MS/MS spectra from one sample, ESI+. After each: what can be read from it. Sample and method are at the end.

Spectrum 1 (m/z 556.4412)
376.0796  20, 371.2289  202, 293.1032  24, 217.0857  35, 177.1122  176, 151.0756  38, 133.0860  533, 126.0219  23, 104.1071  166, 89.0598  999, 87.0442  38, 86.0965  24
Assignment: Likely Octaethylene glycol monododecyl ether, CCCCCCCCCCCCOCCOCCOCCOCCOCCOCCOCCOCCO or a close isomer (C28H58O9, [M+NH4]+). Confidence 0.73. Observed at 6.9 min.
Fragment ions: 89.0598 = C4H9O2+; 133.0860 = C6H13O3+; 177.1122 = C8H17O4+; 371.2289 = C16H35O9+
Possible structures for C28H58O9 [M+NH4]+ (probability): Octaethylene glycol monododecyl ether, CCCCCCCCCCCCOCCOCCOCCOCCOCCOCCOCCOCCO, p=0.73; not listed, p=0.27

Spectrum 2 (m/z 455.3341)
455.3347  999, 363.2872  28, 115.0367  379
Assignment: C24H48NaO6+; most likely C24H48O6 as [M+Na]+. No structure assigned. Confidence 1.00. Observed at 7.0 min.
Fragment ions: 115.0367 = C3H8NaO3+; 363.2872 = C21H40NaO3+; 455.3347 = precursor

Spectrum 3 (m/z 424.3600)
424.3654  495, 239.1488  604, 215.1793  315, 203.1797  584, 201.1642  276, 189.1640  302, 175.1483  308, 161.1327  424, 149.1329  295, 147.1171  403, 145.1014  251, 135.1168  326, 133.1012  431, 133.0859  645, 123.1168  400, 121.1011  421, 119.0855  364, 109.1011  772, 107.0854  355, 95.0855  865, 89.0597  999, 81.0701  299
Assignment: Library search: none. No formula scored well. By mass alone: 161.1327 C12H17+, 149.1329 C11H17+, 147.1171 C11H15+, 145.1014 C11H13+, 135.1168 C10H15+, 133.1012 C10H13+, 133.0859 C6H13O3+, 123.1168 C9H15+, 121.1011 C9H13+, 119.0855 C9H11+, 109.1011 C8H13+, 107.0854 C8H11+, 95.0855 C7H11+, 89.0597 C4H9O2+, 81.0701 C6H9+. Commonly read as 133.0859 (polyethylene glycol unit), 89.0597 (polyethylene glycol unit), though other structures fit. Observed at 7.0 min.

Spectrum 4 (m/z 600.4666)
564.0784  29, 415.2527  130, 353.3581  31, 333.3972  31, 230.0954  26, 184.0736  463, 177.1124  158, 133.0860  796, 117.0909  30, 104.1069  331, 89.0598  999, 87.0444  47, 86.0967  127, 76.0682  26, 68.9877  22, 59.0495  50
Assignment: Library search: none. No formula scored well. By mass alone: 133.0860 C6H13O3+, 104.1069 C5H14NO+, 89.0598 C4H9O2+, 86.0967 C5H12N+, 59.0495 C3H7O+. Commonly read as 133.0860 (polyethylene glycol unit), 104.1069 (choline), 89.0598 (polyethylene glycol unit), though other structures fit. Observed at 6.9 min.

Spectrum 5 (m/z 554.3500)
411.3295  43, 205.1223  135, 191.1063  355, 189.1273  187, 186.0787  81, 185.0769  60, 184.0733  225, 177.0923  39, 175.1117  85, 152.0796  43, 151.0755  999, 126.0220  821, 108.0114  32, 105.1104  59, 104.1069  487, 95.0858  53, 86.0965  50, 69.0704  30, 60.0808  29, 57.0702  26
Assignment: C30H52NO6S+; most likely C30H51NO6S as [M+H]+. No structure assigned. This scan alone may not settle the call. Confidence 0.87. Observed at 7.0 min.
Fragment ions: 86.0965 = C5H12N+; 95.0858 = C7H11+; 104.1069 = C5H14NO+; 126.0220 = C2H8NO3S+; 151.0755 = C9H11O2+; 175.1117 = C12H15O+; 184.0733 = C9H12O4+•; 189.1273 = C13H17O+; 191.1063 = C12H15O2+; 205.1223 = C13H17O2+; 411.3295 = C25H47O2S+
Possible structures for C30H51NO6S [M+H]+ (probability): Cc1c(O)cc2c(c1C)OC(C)(CCCC(C)CCCC(C)CCCC(C)C(=O)NCCS(=O)(=O)O)CC2 (in silico), p=0.16; not listed, p=0.84

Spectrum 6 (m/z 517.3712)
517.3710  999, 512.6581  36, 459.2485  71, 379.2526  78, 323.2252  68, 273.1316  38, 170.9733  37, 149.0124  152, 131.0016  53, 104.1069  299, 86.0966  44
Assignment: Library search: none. No formula scored well. By mass alone: 104.1069 C5H14NO+, 86.0966 C5H12N+. Commonly read as 104.1069 (choline), though other structures fit. Observed at 7.0 min.

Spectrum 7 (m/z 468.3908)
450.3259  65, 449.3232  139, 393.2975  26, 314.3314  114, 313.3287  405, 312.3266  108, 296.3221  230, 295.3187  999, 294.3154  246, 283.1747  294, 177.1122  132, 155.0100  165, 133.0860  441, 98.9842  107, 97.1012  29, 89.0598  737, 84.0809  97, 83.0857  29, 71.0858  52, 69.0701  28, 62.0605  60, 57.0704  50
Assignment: Tentative composition C24H54NO7+. This scan alone may not settle the call. Observed at 7.0 min.

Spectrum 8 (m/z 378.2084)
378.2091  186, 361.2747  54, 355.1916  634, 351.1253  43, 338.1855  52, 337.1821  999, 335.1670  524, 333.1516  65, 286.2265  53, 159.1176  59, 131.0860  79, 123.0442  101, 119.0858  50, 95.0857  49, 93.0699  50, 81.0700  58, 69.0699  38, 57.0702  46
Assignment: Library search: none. No formula scored well. By mass alone: 131.0860 C10H11+, 123.0442 C7H7O2+, 93.0699 C7H9+, 81.0700 C6H9+. Observed at 6.9 min.

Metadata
Organism: Mus musculus
MS platform: Q Exactive
Study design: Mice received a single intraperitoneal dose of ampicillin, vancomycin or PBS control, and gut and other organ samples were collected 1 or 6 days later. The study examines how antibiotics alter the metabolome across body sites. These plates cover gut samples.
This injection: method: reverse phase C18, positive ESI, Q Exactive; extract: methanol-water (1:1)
Title: ABX 3D Mouse Plates 1-16
Keywords: 3DMouse
